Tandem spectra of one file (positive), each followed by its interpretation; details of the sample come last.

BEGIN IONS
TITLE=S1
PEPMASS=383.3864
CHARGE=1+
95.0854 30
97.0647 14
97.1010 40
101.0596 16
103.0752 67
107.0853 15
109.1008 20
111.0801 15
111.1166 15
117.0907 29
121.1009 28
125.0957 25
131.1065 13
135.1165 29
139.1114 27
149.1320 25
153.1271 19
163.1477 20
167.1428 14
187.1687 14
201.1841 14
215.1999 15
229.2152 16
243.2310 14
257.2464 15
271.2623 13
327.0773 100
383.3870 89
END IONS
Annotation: Likely formula C25H50O2 ([M+H]+, ion C25H51O2+). Class: Fatty Acyls. Confidence 0.87. Elutes at 59.5 min.
Annotated peaks: 95.0854 C7H11+; 97.0647 C6H9O+; 97.1010 C7H13+; 101.0596 C5H9O2+; 103.0752 C5H11O2+; 107.0853 C8H11+; 109.1008 C8H13+; 111.0801 C7H11O+; 111.1166 C8H15+; 117.0907 C6H13O2+; 121.1009 C9H13+; 125.0957 C8H13O+; 131.1065 C7H15O2+; 135.1165 C10H15+; 139.1114 C9H15O+; 149.1320 C11H17+; 153.1271 C10H17O+; 163.1477 C12H19+; 167.1428 C11H19O+; 187.1687 C11H23O2+; 201.1841 C12H25O2+; 215.1999 C13H27O2+; 229.2152 C14H29O2+; 243.2310 C15H31O2+; 257.2464 C16H33O2+; 271.2623 C17H35O2+; 383.3870 C25H51O2+ precursor
Candidates for C25H50O2 [M+H]+, with the chance of each: 0.38 Methyl tetracosanoate, CCCCCCCCCCCCCCCCCCCCCCCC(=O)OC; 0.62 other

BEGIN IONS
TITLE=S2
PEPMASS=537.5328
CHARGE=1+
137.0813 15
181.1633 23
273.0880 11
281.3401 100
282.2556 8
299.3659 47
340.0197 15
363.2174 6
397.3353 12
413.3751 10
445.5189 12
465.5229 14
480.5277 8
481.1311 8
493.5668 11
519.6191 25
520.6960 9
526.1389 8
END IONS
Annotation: The ion is C34H69N2O2+. A better scan would help confirm this. Elutes at 59.5 min.

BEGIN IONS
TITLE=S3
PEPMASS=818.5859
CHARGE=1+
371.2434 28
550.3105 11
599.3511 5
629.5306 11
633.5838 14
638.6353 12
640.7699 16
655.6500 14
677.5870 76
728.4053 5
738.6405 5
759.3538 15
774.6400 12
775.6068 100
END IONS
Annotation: Tentative composition C44H85NO10P+. Elutes at 59.6 min.

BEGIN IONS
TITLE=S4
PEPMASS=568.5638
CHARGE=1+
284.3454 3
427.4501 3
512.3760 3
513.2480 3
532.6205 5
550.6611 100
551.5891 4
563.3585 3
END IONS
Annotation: Tentative composition C36H74NO3+. Much of the strong signal is not assigned to this ion. Elutes at 59.6 min.

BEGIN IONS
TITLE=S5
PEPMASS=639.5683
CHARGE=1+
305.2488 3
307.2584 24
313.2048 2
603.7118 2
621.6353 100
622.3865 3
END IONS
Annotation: Tentative composition C43H75O3+. A better scan would help confirm this. Much of the strong signal is not assigned to this ion. Elutes at 59.7 min.

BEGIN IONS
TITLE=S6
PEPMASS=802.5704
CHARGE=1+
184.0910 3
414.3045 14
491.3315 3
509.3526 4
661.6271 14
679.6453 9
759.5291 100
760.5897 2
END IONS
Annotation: Likely formula C45H82NO7P ([M+Na]+, ion C45H82NNaO7P+). Class: Glycerophospholipids. A better scan would help confirm this. Confidence 0.82. Elutes at 59.7 min.
Annotated peaks: 759.5291 C43H77NaO7P+ loss of C2H5N

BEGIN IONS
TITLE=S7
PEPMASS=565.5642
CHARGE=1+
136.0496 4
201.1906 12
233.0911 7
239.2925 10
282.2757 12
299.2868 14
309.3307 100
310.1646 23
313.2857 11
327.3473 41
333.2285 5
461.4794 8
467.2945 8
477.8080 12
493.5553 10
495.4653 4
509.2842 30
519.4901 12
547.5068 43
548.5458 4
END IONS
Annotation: The ion is C36H73N2O2+. A better scan would help confirm this. Elutes at 59.7 min.

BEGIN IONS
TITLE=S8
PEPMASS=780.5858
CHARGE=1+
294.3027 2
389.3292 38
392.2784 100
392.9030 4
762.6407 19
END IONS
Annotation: Tentative composition C45H83NO7P+. Elutes at 59.7 min.
Annotated peaks: 389.3292 C25H43NO2+•; 392.2784 C23H38NO4+

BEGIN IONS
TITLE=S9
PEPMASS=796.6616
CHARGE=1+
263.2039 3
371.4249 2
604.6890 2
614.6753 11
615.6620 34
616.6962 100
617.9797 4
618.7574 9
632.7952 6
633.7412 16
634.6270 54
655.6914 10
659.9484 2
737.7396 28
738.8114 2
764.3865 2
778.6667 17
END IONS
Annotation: The ion is C47H90NO8+. A better scan would help confirm this. Much of the strong signal is not assigned to this ion. Elutes at 59.8 min.

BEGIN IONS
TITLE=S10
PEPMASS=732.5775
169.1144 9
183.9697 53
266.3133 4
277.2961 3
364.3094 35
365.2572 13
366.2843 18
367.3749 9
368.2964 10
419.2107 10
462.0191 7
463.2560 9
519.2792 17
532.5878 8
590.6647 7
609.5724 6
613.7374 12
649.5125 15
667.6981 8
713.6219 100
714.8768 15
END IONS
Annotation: Tentative composition C41H81NO7P+. The selected precursor is its M+2 isotope peak. Elutes at 59.9 min.

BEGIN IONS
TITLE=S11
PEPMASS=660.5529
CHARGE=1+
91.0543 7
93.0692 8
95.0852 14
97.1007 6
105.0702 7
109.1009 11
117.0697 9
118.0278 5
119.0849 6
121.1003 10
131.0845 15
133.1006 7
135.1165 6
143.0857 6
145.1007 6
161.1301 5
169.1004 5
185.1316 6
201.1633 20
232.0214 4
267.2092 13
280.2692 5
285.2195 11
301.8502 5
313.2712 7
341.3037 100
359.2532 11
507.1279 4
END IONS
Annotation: Likely formula C41H70O5 ([M+NH4]+, ion C41H74NO5+). Class: Glycerolipids. Confidence 0.94. Elutes at 59.9 min.
Annotated peaks: 91.0543 C7H7+; 93.0692 C7H9+; 95.0852 C7H11+; 97.1007 C7H13+; 105.0702 C8H9+; 109.1009 C8H13+; 117.0697 C9H9+; 119.0849 C9H11+; 121.1003 C9H13+; 131.0845 C10H11+; 133.1006 C10H13+; 135.1165 C10H15+; 143.0857 C11H11+; 145.1007 C11H13+; 169.1004 C13H13+; 185.1316 C14H17+; 201.1633 C15H21+; 267.2092 C20H27+; 285.2195 C20H29O+; 341.3037 C21H41O3+

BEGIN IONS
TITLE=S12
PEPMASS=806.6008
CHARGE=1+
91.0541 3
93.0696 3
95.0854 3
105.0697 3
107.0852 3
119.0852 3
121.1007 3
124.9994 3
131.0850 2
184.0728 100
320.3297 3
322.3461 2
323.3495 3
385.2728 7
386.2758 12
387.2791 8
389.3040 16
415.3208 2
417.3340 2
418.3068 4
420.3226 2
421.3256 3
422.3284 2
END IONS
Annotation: Tentative composition C47H85NO7P+. Confidence 0.80. Elutes at 59.9 min.
Annotated peaks: 184.0728 C5H15NO4P+; 385.2728 C25H37O3+; 389.3040 C25H41O3+

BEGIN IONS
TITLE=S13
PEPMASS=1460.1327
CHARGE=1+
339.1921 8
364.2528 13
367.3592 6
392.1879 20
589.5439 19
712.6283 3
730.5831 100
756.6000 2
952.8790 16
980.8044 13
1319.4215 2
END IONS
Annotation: Tentative composition C82H161N2O14P2+. This ion alone may not settle the call. Much of the strong signal is not assigned to this ion. Elutes at 60.0 min.

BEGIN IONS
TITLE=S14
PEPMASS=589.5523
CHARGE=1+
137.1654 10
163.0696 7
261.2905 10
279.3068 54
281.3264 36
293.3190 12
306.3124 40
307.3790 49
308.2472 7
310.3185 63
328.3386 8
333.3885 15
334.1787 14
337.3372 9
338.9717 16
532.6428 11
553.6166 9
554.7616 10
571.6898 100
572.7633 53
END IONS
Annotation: The ion is C39H73O3+. A better scan would help confirm this. Elutes at 60.0 min.

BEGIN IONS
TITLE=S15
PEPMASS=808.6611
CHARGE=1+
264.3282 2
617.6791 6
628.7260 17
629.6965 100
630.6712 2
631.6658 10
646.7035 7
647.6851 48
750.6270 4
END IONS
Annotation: The ion is C48H90NO8+. Class: Sphingolipids. A better scan would help confirm this. Confidence 0.96. Elutes at 60.2 min.
Annotated peaks: 629.6965 C45H89+

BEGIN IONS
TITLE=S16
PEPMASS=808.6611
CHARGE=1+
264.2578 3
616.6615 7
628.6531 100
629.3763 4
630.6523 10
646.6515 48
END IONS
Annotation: Likely formula C48H89NO8 ([M+H]+, ion C48H90NO8+). Class: Sphingolipids. A better scan would help confirm this. Confidence 0.92. Elutes at 60.3 min.
Annotated peaks: 630.6523 C43H84NO+

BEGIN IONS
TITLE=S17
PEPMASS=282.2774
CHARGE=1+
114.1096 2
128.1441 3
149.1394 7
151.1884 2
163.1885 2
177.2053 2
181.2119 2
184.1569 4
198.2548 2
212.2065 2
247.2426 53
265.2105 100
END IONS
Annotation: Tentative composition C18H36NO+. Much of the strong signal is not assigned to this ion. Elutes at 60.4 min.

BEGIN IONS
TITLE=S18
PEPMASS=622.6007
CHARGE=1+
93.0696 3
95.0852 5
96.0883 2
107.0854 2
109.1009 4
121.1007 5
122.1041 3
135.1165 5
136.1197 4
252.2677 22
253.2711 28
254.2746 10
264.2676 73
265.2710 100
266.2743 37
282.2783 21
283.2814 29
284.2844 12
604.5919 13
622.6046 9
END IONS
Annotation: Reads as inorganic or metal-containing ion. A better scan would help confirm this. Confidence 0.78. Elutes at 60.5 min.

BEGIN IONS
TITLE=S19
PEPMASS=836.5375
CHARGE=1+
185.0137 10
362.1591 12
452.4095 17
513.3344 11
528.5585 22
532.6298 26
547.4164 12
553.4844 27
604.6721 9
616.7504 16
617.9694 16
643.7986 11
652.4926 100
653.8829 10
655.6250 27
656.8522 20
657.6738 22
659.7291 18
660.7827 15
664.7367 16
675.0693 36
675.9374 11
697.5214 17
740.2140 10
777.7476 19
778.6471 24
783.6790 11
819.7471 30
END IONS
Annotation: Tentative composition C46H79NO10P+. A better scan would help confirm this. Elutes at 60.6 min.

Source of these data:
Organism: Mus musculus
Acquired on: LTQ Orbitrap Velos
Sample metadata: extract: MPLEx chloroform/methanol, lipid phase; material: brain cortex; strain: C57BL/6J; treatment: wild-type West Nile virus; method: LC-MS/MS lipidomics, positive mode, C18 150 mm; time: 6 days
Study: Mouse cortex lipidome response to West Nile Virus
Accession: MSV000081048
